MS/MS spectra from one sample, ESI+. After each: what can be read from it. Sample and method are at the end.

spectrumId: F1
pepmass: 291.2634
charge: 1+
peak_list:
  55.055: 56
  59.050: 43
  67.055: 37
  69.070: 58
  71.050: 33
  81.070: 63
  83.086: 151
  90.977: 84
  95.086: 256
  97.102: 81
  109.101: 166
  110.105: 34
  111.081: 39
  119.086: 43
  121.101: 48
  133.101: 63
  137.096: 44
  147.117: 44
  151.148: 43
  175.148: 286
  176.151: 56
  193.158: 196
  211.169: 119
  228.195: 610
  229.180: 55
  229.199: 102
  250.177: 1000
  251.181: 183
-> Small ions: 83.086 C6H11+, 81.070 C6H9+, 69.070 C5H9+. Eluted at 4.0 min.

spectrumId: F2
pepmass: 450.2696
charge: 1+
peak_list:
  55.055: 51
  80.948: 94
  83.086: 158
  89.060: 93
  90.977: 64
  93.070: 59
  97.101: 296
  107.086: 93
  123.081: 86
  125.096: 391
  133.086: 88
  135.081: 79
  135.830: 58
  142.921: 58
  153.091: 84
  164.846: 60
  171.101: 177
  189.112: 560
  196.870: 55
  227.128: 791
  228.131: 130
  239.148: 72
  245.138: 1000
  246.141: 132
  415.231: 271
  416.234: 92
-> Ion formula probably C21H40NO9+. Eluted at 4.0 min.
Assigned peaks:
m/z 245.138 C12H21O5+
m/z 239.148 C10H23O6+
m/z 227.128 C12H19O4+
m/z 189.112 C9H17O4+
m/z 171.101 C9H15O3+
m/z 153.091 C9H13O2+
m/z 135.081 C9H11O+
m/z 133.086 C6H13O3+
m/z 125.096 C8H13O+
m/z 123.081 C8H11O+
m/z 107.086 C8H11+
m/z 97.101 C7H13+
m/z 93.070 C7H9+
m/z 89.060 C4H9O2+
m/z 83.086 C6H11+
m/z 55.055 C4H7+

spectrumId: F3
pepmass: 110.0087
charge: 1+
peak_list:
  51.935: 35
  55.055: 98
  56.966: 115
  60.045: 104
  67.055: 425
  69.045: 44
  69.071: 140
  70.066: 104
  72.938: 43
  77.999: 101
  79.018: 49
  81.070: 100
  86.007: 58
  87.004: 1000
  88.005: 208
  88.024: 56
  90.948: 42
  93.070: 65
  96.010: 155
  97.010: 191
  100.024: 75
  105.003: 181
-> Likely magnesium adduct ion: MgC3H4NO2+. Eluted at 4.0 min.

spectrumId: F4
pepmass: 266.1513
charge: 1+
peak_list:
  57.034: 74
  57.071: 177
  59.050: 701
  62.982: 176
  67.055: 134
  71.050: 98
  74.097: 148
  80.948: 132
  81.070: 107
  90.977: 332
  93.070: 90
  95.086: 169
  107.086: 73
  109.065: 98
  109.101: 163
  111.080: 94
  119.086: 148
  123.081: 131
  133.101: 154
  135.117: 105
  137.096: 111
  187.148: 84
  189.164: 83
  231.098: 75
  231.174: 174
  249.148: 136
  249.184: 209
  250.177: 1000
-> Ion formula probably C13H25KNO2+. Another ion of the same compound would help confirm this. Eluted at 3.9 min.
Assigned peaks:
m/z 137.096 C9H13O+ (C4H12KNO lost)
m/z 135.117 C10H15+ (C3H10KNO2 lost)
m/z 133.101 C10H13+ (C3H12KNO2 lost)
m/z 123.081 C8H11O+ (C5H14KNO lost)
m/z 119.086 C9H11+ (C4H14KNO2 lost)
m/z 111.080 C7H11O+ (C6H14KNO lost)
m/z 109.101 C8H13+ (C5H12KNO2 lost)
m/z 109.065 C7H9O+ (C6H16KNO lost)
m/z 107.086 C8H11+ (C5H14KNO2 lost)
m/z 95.086 C7H11+ (C6H14KNO2 lost)
m/z 93.070 C7H9+ (C6H16KNO2 lost)
m/z 81.070 C6H9+ (C7H16KNO2 lost)
m/z 74.097 C4H12N+ (C9H13KO2 lost)
m/z 71.050 C4H7O+ (C9H18KNO lost)
m/z 67.055 C5H7+ (C8H18KNO2 lost)
m/z 59.050 C3H7O+
m/z 57.071 C4H9+
m/z 57.034 C3H5O+

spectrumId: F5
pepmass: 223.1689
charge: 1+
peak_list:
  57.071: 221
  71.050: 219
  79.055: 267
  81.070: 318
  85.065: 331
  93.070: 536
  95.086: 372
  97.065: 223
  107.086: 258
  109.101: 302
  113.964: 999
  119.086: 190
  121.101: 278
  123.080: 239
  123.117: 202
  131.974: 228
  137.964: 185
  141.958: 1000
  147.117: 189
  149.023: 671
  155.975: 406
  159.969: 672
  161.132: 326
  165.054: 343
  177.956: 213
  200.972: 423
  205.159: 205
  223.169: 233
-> Ion C14H23O2+, likely [M+H]+ of C14H22O2; structure open. Eluted at 3.9 min.
Assigned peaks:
m/z 223.169 precursor
m/z 205.159 C14H21O+ (H2O lost)
m/z 161.132 C12H17+ (C2H6O2 lost)
m/z 147.117 C11H15+ (C3H8O2 lost)
m/z 123.117 C9H15+ (C5H8O2 lost)
m/z 123.080 C8H11O+ (C6H12O lost)
m/z 121.101 C9H13+ (C5H10O2 lost)
m/z 119.086 C9H11+ (C5H12O2 lost)
m/z 109.101 C8H13+ (C6H10O2 lost)
m/z 107.086 C8H11+ (C6H12O2 lost)
m/z 97.065 C6H9O+ (C8H14O lost)
m/z 95.086 C7H11+ (C7H12O2 lost)
m/z 93.070 C7H9+ (C7H14O2 lost)
m/z 85.065 C5H9O+ (C9H14O lost)
m/z 81.070 C6H9+ (C8H14O2 lost)
m/z 79.055 C6H7+ (C8H16O2 lost)
m/z 71.050 C4H7O+ (C10H16O lost)
m/z 57.071 C4H9+ (C10H14O2 lost)

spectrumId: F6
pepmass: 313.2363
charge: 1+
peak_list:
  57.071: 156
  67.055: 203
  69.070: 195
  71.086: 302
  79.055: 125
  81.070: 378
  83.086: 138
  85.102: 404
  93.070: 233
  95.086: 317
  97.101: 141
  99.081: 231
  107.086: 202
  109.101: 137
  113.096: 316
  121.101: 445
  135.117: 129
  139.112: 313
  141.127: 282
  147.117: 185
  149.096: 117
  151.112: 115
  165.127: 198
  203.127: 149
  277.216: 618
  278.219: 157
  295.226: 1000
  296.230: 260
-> Ion formula C18H33O4+; adduct and structure open. Eluted at 4.0 min.
Assigned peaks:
m/z 203.127 C10H19O4+ (C8H14 lost)
m/z 165.127 C11H17O+ (C7H16O3 lost)
m/z 151.112 C10H15O+ (C8H18O3 lost)
m/z 149.096 C10H13O+ (C8H20O3 lost)
m/z 147.117 C11H15+ (C7H18O4 lost)
m/z 141.127 C9H17O+ (C9H16O3 lost)
m/z 139.112 C9H15O+ (C9H18O3 lost)
m/z 135.117 C10H15+ (C8H18O4 lost)
m/z 121.101 C9H13+ (C9H20O4 lost)
m/z 113.096 C7H13O+
m/z 109.101 C8H13+
m/z 107.086 C8H11+
m/z 99.081 C6H11O+
m/z 97.101 C7H13+
m/z 95.086 C7H11+
m/z 93.070 C7H9+
m/z 85.102 C6H13+
m/z 83.086 C6H11+
m/z 81.070 C6H9+
m/z 79.055 C6H7+
m/z 71.086 C5H11+
m/z 69.070 C5H9+
m/z 67.055 C5H7+
m/z 57.071 C4H9+

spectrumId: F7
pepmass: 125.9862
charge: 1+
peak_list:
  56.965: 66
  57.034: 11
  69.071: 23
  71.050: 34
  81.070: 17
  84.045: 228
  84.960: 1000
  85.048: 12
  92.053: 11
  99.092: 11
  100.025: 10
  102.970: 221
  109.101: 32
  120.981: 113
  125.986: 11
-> Likely calcium adduct ion: CaC3H4NO2+. Eluted at 4.0 min.

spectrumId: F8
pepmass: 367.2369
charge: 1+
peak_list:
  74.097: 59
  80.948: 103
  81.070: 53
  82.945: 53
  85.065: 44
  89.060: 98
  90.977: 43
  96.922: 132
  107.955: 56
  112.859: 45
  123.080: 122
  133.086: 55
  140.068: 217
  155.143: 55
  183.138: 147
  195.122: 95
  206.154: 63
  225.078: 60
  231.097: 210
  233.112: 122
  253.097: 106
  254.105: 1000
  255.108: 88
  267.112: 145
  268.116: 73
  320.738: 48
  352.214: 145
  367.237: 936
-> Small ions: 133.086 C6H13O3+, 123.080 C8H11O+, 89.060 C4H9O2+, 81.070 C6H9+, 74.097 C4H12N+. Eluted at 3.9 min.

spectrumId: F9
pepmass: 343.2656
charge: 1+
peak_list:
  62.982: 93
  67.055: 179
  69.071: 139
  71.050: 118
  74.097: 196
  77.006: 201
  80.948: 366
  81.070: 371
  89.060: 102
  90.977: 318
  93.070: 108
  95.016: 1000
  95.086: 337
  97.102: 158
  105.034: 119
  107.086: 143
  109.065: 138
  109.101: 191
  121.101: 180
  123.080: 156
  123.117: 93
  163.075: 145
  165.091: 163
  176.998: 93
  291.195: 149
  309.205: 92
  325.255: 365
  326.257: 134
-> Small ions: 123.117 C9H15+, 123.080 C8H11O+, 121.101 C9H13+, 109.101 C8H13+, 109.065 C7H9O+, 107.086 C8H11+, 97.102 C7H13+, 95.086 C7H11+, 93.070 C7H9+, 89.060 C4H9O2+, 81.070 C6H9+, 74.097 C4H12N+. Eluted at 4.0 min.

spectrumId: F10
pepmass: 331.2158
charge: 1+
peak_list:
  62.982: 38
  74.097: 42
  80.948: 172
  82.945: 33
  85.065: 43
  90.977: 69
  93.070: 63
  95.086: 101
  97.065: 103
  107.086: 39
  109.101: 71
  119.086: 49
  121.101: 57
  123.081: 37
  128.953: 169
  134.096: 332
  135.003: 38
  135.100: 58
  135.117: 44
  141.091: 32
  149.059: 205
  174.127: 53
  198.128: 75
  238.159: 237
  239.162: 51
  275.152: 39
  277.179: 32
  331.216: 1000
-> Small ions: 135.117 C10H15+, 134.096 C9H12N+, 123.081 C8H11O+, 121.101 C9H13+, 119.086 C9H11+, 109.101 C8H13+, 107.086 C8H11+, 97.065 C6H9O+, 95.086 C7H11+, 93.070 C7H9+, 85.065 C5H9O+, 74.097 C4H12N+. Eluted at 4.0 min.

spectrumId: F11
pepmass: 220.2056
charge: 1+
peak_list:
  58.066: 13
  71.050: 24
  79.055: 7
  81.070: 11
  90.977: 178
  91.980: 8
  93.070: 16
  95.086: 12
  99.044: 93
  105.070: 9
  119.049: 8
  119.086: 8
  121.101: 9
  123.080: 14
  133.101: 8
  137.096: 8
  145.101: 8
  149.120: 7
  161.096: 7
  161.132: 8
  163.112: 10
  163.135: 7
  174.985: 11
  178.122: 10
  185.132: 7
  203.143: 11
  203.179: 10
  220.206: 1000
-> Ion formula probably C15H26N+. Eluted at 4.0 min.

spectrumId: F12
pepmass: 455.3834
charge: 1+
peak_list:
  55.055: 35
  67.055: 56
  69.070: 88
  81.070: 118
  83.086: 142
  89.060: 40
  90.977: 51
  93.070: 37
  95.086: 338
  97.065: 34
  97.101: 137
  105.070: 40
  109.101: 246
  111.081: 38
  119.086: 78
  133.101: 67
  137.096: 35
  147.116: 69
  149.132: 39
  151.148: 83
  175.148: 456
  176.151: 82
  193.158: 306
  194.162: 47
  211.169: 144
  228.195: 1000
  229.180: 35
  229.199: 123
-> Ion formula probably C26H51N2O4+. Eluted at 4.1 min.
Assigned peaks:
m/z 228.195 C13H26NO2+
m/z 211.169 C13H23O2+
m/z 193.158 C13H21O+
m/z 175.148 C13H19+
m/z 151.148 C11H19+
m/z 147.116 C11H15+
m/z 133.101 C10H13+
m/z 119.086 C9H11+
m/z 109.101 C8H13+
m/z 105.070 C8H9+
m/z 97.101 C7H13+
m/z 95.086 C7H11+
m/z 83.086 C6H11+
m/z 81.070 C6H9+
m/z 69.070 C5H9+
m/z 67.055 C5H7+

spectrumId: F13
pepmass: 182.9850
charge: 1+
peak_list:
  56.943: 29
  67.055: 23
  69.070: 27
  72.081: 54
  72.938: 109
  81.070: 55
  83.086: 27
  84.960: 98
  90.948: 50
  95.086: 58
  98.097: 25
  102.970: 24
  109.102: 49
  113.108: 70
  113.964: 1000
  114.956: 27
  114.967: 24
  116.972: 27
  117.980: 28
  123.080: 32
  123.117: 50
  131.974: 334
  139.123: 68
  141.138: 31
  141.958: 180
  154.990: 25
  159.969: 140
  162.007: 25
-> Likely inorganic or metal-containing ion. Eluted at 3.9 min.

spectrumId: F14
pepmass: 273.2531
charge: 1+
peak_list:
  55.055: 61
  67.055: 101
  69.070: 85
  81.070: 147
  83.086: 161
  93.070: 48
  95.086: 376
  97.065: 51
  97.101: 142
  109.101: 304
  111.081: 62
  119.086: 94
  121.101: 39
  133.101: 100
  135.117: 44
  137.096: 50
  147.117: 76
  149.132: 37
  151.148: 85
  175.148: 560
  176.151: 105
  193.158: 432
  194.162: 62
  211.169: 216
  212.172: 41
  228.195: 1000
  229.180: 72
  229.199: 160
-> Precursor loses C2H7N to 228.195. Small ions: 97.101 C7H13+, 83.086 C6H11+, 69.070 C5H9+, 67.055 C5H7+. Eluted at 4.1 min.

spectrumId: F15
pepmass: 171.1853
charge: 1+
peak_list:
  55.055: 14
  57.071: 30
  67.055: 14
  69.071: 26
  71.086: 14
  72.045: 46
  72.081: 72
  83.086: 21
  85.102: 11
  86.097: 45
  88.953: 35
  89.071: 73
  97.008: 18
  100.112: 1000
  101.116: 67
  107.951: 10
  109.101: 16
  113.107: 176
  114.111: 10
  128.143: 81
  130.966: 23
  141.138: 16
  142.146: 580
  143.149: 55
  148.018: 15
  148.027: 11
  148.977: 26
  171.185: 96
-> Ion C10H23N2+, likely [M+H]+ of C10H22N2; structure open. Eluted at 3.9 min.
Assigned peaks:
m/z 171.185 precursor
m/z 128.143 C8H18N+ (C2H5N lost)
m/z 113.107 C6H13N2+ (C4H10 lost)
m/z 100.112 C6H14N+ (C4H9N lost)
m/z 86.097 C5H12N+ (C5H11N lost)
m/z 72.081 C4H10N+ (C6H13N lost)
Chance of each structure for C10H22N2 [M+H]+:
N,N,N',N'-tetraethylethene-1,2-diamine, CCN(C=CN(CC)CC)CC, p=17%
none of these, p=83%

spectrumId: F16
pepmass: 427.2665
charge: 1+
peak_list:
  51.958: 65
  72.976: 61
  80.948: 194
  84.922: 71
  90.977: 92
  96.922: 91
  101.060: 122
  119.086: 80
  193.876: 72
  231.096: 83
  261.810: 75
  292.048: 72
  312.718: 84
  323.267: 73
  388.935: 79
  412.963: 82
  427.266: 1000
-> Ion formula probably C21H40NaO7+. Another ion of the same compound would help confirm this. Eluted at 4.0 min.

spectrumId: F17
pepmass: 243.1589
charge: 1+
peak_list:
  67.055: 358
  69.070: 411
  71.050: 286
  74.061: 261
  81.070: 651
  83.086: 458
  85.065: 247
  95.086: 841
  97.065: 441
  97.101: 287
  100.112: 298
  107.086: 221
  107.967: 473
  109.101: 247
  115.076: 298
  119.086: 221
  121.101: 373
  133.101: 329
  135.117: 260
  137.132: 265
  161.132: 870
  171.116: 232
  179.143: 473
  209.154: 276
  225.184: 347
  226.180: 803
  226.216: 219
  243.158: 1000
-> Tentatively the lipid FA 13:2;O2 (C13H22O4, [M+H]+). Eluted at 3.9 min.
Assigned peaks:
m/z 243.158 precursor
m/z 179.143 C12H19O+ (CH2O2 + H2O lost)
m/z 171.116 C13H15+ (H8O4 lost)
m/z 161.132 C12H17+ (CH6O4 lost)
m/z 137.132 C10H17+ (C3H6O4 lost)
m/z 135.117 C10H15+ (C3H8O4 lost)
m/z 133.101 C10H13+ (C3H10O4 lost)
m/z 121.101 C9H13+ (C4H10O4 lost)
m/z 119.086 C9H11+ (C4H12O4 lost)
m/z 115.076 C6H11O2+ (C7H12O2 lost)
m/z 109.101 C8H13+ (C5H10O4 lost)
m/z 107.086 C8H11+ (C5H12O4 lost)
m/z 97.101 C7H13+ (C6H10O4 lost)
m/z 97.065 C6H9O+ (C7H14O3 lost)
m/z 95.086 C7H11+ (C6H12O4 lost)
m/z 85.065 C5H9O+ (C8H14O3 lost)
m/z 83.086 C6H11+ (C7H12O4 lost)
m/z 81.070 C6H9+ (C7H14O4 lost)
m/z 71.050 C4H7O+ (C9H16O3 lost)
m/z 69.070 C5H9+ (C8H14O4 lost)
m/z 67.055 C5H7+ (C8H16O4 lost)

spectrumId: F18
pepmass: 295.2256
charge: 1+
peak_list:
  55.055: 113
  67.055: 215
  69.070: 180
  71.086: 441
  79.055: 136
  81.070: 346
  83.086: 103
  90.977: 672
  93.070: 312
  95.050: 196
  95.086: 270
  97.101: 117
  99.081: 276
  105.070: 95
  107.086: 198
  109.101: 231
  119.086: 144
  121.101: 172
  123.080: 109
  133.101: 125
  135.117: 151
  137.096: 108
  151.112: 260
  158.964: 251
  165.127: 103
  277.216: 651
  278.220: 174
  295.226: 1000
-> Ion formula C18H31O3+; adduct and structure open. Eluted at 4.0 min.
Assigned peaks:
m/z 295.226 precursor
m/z 277.216 C18H29O2+ (H2O lost)
m/z 165.127 C11H17O+ (C7H14O2 lost)
m/z 151.112 C10H15O+ (C8H16O2 lost)
m/z 137.096 C9H13O+ (C9H18O2 lost)
m/z 135.117 C10H15+ (C8H16O3 lost)
m/z 133.101 C10H13+ (C8H18O3 lost)
m/z 123.080 C8H11O+ (C10H20O2 lost)
m/z 121.101 C9H13+ (C9H18O3 lost)
m/z 119.086 C9H11+ (C9H20O3 lost)
m/z 109.101 C8H13+ (C10H18O3 lost)
m/z 107.086 C8H11+ (C10H20O3 lost)
m/z 105.070 C8H9+ (C10H22O3 lost)
m/z 99.081 C6H11O+ (C12H20O2 lost)
m/z 97.101 C7H13+ (C11H18O3 lost)
m/z 95.086 C7H11+
m/z 95.050 C6H7O+
m/z 93.070 C7H9+
m/z 83.086 C6H11+
m/z 81.070 C6H9+
m/z 79.055 C6H7+
m/z 71.086 C5H11+
m/z 69.070 C5H9+
m/z 67.055 C5H7+
m/z 55.055 C4H7+

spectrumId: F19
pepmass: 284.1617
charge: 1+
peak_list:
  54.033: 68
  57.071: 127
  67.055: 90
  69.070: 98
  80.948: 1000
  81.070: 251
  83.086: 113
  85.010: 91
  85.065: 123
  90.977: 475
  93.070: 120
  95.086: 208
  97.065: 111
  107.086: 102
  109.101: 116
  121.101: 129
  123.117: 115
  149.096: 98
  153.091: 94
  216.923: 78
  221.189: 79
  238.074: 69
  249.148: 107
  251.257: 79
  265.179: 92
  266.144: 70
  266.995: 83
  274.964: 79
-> Small ions: 123.117 C9H15+, 121.101 C9H13+, 109.101 C8H13+, 107.086 C8H11+, 97.065 C6H9O+, 95.086 C7H11+, 93.070 C7H9+, 85.065 C5H9O+, 83.086 C6H11+, 81.070 C6H9+, 69.070 C5H9+, 67.055 C5H7+. Eluted at 4.0 min.

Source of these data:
Acquired on: Q Exactive
Study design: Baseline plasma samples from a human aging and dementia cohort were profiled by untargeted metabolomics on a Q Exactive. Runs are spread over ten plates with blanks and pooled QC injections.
Run type: blank
Title: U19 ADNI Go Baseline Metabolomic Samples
